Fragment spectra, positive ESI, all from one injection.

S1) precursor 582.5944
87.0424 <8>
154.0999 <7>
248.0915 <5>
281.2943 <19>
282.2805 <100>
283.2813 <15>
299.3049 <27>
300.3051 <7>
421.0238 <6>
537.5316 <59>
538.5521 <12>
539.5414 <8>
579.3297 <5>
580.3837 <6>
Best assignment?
Tentative composition C36H76N3O2+. A better scan would help confirm this. Elutes at 630 s.
Peaks: 281.2943: C18H37N2+; 299.3049: C18H39N2O+; 537.5316: C34H69N2O2+; 538.5521: C35H72NO2+

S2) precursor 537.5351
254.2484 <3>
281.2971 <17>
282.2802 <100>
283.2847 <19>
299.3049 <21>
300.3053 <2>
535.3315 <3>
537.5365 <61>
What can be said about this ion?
[M+H]+ of C34H68N2O2; a weak lead is N-[2-(hexadecanoylamino)ethyl]hexadecanamide, CCCCCCCCCCCCCCCC(=O)NCCNC(=O)CCCCCCCCCCCCCCC or something close to it. Class: Fatty Acyls. Elutes at 628 s.
Peaks: 282.2802: C18H36NO+; 299.3049: C18H39N2O+; 537.5365: C34H69N2O2+ (precursor)
Structure candidates for C34H68N2O2 [M+H]+, most likely first: 0.68 N-[2-(hexadecanoylamino)ethyl]hexadecanamide, CCCCCCCCCCCCCCCC(=O)NCCNC(=O)CCCCCCCCCCCCCCC; 0.32 other

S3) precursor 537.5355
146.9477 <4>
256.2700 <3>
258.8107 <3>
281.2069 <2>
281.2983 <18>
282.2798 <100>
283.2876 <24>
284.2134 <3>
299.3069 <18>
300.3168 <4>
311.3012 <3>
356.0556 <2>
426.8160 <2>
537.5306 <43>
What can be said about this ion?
[M+H]+ of C34H68N2O2; a weak lead is N-[2-(hexadecanoylamino)ethyl]hexadecanamide, CCCCCCCCCCCCCCCC(=O)NCCNC(=O)CCCCCCCCCCCCCCC or something close to it. Class: Fatty Acyls. A better scan would help confirm this. Elutes at 627 s.
Peaks: 282.2798: C18H36NO+; 299.3069: C18H39N2O+; 537.5306: C34H69N2O2+ (precursor)
Structure candidates for C34H68N2O2 [M+H]+, most likely first: 0.63 N-[2-(hexadecanoylamino)ethyl]hexadecanamide, CCCCCCCCCCCCCCCC(=O)NCCNC(=O)CCCCCCCCCCCCCCC; 0.37 other

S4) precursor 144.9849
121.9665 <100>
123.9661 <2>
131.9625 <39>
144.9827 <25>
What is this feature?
Reads as inorganic or metal-containing ion. A better scan would help confirm this. Elutes at 624 s.

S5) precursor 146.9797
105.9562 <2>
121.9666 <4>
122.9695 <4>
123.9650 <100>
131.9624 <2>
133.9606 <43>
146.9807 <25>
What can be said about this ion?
Reads as inorganic or metal-containing ion. Elutes at 612 s.

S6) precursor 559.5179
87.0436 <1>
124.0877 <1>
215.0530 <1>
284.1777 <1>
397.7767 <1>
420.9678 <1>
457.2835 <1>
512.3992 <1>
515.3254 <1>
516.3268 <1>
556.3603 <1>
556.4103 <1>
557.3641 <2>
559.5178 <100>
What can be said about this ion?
Composition C34H68N2NaO2+; not identified further. Another ion of the same compound would help confirm this. Elutes at 627 s.

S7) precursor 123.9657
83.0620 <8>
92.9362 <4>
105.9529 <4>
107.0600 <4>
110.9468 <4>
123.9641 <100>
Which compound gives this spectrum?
Reads as inorganic or metal-containing ion. A better scan would help confirm this. Elutes at 606 s.

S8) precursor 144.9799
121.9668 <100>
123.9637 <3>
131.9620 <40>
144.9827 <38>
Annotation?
Reads as inorganic or metal-containing ion. Elutes at 617 s.

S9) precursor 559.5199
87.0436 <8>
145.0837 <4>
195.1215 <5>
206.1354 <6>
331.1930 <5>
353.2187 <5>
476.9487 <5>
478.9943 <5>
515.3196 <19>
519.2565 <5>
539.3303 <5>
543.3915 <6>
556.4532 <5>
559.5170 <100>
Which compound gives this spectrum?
Tentative composition C34H68N2NaO2+. Another ion of the same compound would help confirm this. Elutes at 625 s.

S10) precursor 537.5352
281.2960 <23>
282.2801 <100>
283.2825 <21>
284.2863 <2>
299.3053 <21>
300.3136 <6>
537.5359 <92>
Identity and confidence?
[M+H]+ of C34H68N2O2; a weak lead is N-[2-(hexadecanoylamino)ethyl]hexadecanamide, CCCCCCCCCCCCCCCC(=O)NCCNC(=O)CCCCCCCCCCCCCCC or something close to it. Class: Fatty Acyls. Elutes at 629 s.
Peaks: 281.2960: C18H37N2+; 282.2801: C18H36NO+; 299.3053: C18H39N2O+; 537.5359: C34H69N2O2+ (precursor)
Structure candidates for C34H68N2O2 [M+H]+, most likely first: 0.68 N-[2-(hexadecanoylamino)ethyl]hexadecanamide, CCCCCCCCCCCCCCCC(=O)NCCNC(=O)CCCCCCCCCCCCCCC; 0.32 other

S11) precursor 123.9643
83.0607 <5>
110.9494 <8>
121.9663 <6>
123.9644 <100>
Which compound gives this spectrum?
Reads as inorganic or metal-containing ion. A better scan would help confirm this. Elutes at 602 s.

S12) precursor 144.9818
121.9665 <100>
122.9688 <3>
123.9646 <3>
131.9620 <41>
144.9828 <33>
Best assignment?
Reads as inorganic or metal-containing ion. Elutes at 608 s.

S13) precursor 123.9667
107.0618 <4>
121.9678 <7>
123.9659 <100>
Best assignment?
Reads as inorganic or metal-containing ion. A better scan would help confirm this. Elutes at 613 s.

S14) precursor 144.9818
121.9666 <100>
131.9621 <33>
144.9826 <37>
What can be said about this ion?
Reads as inorganic or metal-containing ion. Elutes at 623 s.

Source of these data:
Sample origin: Homo sapiens
Acquired on: maXis impact HD
Sample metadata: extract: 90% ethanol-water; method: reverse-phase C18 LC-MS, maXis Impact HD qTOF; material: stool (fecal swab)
Study: American Gut Phase 1 - Metabolomics
